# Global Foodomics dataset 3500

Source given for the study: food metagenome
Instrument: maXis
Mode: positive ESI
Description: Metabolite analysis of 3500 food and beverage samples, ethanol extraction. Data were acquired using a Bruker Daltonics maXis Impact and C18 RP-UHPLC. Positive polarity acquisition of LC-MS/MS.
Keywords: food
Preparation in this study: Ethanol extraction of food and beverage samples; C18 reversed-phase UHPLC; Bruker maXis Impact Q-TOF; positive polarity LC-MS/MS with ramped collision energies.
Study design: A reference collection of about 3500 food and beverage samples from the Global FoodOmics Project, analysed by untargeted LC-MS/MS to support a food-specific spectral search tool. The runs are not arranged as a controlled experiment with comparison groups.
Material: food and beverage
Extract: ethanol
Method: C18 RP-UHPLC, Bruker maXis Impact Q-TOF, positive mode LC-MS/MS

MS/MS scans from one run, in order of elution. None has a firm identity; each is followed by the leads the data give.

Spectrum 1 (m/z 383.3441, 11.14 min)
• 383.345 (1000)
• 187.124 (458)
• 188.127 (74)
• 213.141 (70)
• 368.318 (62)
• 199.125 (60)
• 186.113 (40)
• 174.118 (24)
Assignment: Ranked ion formulas (unconfirmed): C26H43N2+ (45% of fragment height).

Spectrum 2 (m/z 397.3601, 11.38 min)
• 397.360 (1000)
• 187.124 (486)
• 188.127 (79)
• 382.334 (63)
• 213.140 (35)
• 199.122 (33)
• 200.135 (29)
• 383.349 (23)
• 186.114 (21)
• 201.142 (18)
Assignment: Ranked ion formulas (unconfirmed): C27H45N2+ (58% of fragment height).

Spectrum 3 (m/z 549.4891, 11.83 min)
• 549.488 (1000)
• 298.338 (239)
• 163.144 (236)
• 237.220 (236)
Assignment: Ion formula probably C35H65O4+.

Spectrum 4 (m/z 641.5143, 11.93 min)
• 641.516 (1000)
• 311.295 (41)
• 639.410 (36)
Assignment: Likely formula C39H70O5 ([M+Na]+, ion C39H70NaO5+). Class: Glycerolipids. This scan alone may not settle the call.
Annotated peaks: 311.295: C20H39O2+; 641.516: precursor
